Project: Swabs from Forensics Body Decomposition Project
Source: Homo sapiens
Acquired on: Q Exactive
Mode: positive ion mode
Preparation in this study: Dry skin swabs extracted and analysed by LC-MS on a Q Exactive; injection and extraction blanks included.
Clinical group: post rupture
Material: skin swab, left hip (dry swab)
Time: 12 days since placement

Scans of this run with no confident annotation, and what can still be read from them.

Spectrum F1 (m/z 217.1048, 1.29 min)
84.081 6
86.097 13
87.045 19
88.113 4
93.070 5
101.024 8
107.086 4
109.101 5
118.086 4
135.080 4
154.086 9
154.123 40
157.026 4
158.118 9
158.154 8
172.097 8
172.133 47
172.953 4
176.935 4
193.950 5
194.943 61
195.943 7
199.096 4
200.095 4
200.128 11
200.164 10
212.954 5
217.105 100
Reads as inorganic or metal-containing ion. A better scan would help confirm this.

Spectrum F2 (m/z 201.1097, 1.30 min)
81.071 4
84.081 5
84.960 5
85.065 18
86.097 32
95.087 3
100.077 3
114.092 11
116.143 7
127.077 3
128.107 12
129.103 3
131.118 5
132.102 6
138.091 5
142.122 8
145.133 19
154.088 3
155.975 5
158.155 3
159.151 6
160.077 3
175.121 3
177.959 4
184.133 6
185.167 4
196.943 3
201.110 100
By mass alone: 84.081 C5H10N+. Often a marker: 84.081 (lysine or pipecolate immonium); isomers are possible. No formula scored well. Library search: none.

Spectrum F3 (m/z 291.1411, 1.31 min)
259.115 100 C10H20NaO6+
260.118 14
273.094 3
291.141 56 precursor
Ion formula probably C11H24NaO7+.

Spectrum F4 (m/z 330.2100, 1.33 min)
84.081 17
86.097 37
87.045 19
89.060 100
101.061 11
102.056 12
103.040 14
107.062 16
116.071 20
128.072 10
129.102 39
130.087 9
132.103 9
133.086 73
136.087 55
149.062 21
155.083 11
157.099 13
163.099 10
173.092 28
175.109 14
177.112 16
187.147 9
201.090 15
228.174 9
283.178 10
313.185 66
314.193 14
Precursor loses NH3 to 313.185. By mass alone: 130.087 C6H12NO2+, 116.071 C5H10NO2+, 101.061 C5H9O2+, 89.060 C4H9O2+, 87.045 C4H7O2+, 86.097 C5H12N+, 84.081 C5H10N+. Often a marker: 89.060 (polyethylene glycol unit), 86.097 (leucine or isoleucine immonium), 84.081 (lysine or pipecolate immonium); isomers are possible. No formula scored well. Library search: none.

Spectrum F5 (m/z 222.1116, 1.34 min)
76.040 34 C2H6NO2+
84.082 4
86.097 6 C5H12N+
89.060 11
91.055 8 C7H7+
93.071 4
103.077 3
107.049 100 C7H7O+
114.068 4
117.055 10 C5H9O3+
119.049 23 C8H7O+
121.065 9 C8H9O+
133.088 4
135.044 7 C8H7O2+
149.062 3
155.974 10
156.984 4
163.039 11 C9H7O3+
165.057 4
167.084 3
176.980 6
177.957 6
178.122 22 C11H16NO+
182.079 12
199.996 6
200.973 10
205.134 11
222.112 53 precursor
C12H16NO3+; most likely C12H15NO3 as [M+H]+. No structure assigned.

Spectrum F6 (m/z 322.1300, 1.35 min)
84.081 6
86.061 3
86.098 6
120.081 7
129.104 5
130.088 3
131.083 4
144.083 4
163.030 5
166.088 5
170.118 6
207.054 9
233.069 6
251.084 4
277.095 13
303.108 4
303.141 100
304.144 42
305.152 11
By mass alone: 120.081 C8H10N+, 84.081 C5H10N+. No formula scored well. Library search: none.

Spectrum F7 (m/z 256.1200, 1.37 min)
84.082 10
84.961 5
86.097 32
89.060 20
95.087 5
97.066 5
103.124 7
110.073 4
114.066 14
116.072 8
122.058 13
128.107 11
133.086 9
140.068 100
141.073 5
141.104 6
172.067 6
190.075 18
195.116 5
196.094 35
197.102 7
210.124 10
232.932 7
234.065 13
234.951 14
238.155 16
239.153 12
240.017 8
By mass alone: 103.124 C5H15N2+, 95.087 C7H11+, 89.060 C4H9O2+, 86.097 C5H12N+. Often a marker: 89.060 (polyethylene glycol unit), 86.097 (leucine or isoleucine immonium); isomers are possible. No formula scored well. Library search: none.

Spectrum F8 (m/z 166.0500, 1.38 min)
84.960 53
93.070 2
95.050 15 C6H7O+
102.971 13
107.086 2
110.060 3
116.966 11
120.081 13
120.981 7
121.065 15
121.076 2
121.101 2
122.068 2
124.087 3
126.044 4
138.055 100 C7H8NO2+
139.050 5
139.058 8
139.982 8
141.978 5
142.967 3
143.997 4
144.961 2
146.041 2
149.071 3
166.050 6 precursor
Ion formula probably C8H8NO3+.
